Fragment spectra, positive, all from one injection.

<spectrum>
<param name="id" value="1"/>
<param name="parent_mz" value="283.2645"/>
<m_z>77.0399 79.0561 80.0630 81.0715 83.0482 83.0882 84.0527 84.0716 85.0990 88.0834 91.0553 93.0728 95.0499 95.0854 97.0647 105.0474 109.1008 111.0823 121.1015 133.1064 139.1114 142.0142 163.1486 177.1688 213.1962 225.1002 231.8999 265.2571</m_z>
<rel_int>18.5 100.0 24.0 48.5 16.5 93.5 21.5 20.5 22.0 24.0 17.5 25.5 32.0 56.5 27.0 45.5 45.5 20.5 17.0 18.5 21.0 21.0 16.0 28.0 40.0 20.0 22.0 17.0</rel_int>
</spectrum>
Mass differences fit H2O to 265.2571. Tentative composition C18H35O2+. Some main peaks are unassigned, so the spectrum may be mixed. Elutes at 224 s.

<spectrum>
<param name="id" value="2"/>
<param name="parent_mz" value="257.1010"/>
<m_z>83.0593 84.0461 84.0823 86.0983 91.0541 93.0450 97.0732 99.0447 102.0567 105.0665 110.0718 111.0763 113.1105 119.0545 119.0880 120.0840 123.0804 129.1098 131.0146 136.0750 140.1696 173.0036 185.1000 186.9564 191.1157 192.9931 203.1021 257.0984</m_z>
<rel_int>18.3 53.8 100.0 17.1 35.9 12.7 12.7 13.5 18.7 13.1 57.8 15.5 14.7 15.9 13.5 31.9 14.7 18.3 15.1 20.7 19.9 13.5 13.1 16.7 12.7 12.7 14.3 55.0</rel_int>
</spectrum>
Low-mass fragments fit 102.0567 C4H8NO2+, 86.0983 C5H12N+, 84.0823 C5H10N+, 84.0461 C4H6NO+. Possible markers: 86.0983 (leucine or isoleucine immonium), 84.0823 (lysine or pipecolate immonium), 84.0461 (glutamate or glutamine fragment). No confident formula. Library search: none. Elutes at 131 s.

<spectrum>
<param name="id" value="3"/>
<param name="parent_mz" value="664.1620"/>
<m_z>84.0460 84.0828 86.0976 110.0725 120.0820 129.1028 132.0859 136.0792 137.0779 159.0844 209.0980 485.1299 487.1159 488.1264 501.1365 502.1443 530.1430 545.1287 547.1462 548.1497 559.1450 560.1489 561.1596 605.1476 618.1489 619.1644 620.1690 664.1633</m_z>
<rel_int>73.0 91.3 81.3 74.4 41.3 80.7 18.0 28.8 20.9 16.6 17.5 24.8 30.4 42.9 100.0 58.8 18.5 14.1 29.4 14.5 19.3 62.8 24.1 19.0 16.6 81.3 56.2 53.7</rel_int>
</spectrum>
Low-mass fragments fit 86.0976 C5H12N+, 84.0828 C5H10N+, 84.0460 C4H6NO+. Possible markers: 86.0976 (leucine or isoleucine immonium), 84.0828 (lysine or pipecolate immonium), 84.0460 (glutamate or glutamine fragment). Tentative formulas, best first: C28H30N3O16+ (93% of fragment height). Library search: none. Elutes at 182 s.

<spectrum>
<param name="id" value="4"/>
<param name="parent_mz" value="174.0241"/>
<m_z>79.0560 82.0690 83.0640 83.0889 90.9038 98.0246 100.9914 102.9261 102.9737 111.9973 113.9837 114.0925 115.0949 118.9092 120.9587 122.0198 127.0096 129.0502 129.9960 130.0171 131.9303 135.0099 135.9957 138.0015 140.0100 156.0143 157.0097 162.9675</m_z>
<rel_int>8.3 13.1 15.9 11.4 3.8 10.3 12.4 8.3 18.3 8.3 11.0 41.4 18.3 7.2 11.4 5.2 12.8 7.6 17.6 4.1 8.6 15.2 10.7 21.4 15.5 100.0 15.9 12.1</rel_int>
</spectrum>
Mass differences fit H2O to 156.0143. Low-mass fragments fit 79.0560 C6H7+. No confident formula. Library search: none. Elutes at 120 s.

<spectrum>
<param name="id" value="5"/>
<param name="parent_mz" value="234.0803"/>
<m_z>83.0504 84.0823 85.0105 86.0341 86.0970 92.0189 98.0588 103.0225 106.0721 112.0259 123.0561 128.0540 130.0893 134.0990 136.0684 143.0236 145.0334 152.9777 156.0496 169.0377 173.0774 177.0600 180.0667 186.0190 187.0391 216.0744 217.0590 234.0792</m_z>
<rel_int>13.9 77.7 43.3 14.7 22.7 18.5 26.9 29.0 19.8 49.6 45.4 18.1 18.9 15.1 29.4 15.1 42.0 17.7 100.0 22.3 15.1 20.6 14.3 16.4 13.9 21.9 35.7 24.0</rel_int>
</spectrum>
Low-mass fragments fit 86.0970 C5H12N+, 84.0823 C5H10N+. Possible markers: 86.0970 (leucine or isoleucine immonium), 84.0823 (lysine or pipecolate immonium). No confident formula. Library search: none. Elutes at 131 s.

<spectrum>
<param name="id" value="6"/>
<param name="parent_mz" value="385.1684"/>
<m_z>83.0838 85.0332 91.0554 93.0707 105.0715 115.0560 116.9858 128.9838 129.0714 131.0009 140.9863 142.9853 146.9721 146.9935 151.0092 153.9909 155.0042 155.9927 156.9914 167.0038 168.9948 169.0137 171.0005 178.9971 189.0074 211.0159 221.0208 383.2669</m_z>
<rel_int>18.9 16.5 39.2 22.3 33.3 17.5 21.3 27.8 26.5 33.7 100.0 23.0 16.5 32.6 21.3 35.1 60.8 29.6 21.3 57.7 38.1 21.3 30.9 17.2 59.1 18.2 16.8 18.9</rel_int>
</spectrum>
Low-mass fragments fit 129.0714 C10H9+, 115.0560 C9H7+, 105.0715 C8H9+, 91.0554 C7H7+. Possible markers: 91.0554 (benzyl or tropylium). No confident formula. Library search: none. Elutes at 244 s.

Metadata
Species: Mus musculus
MS platform: maXis
Material: heart tissue
Health: uninfected control
Project: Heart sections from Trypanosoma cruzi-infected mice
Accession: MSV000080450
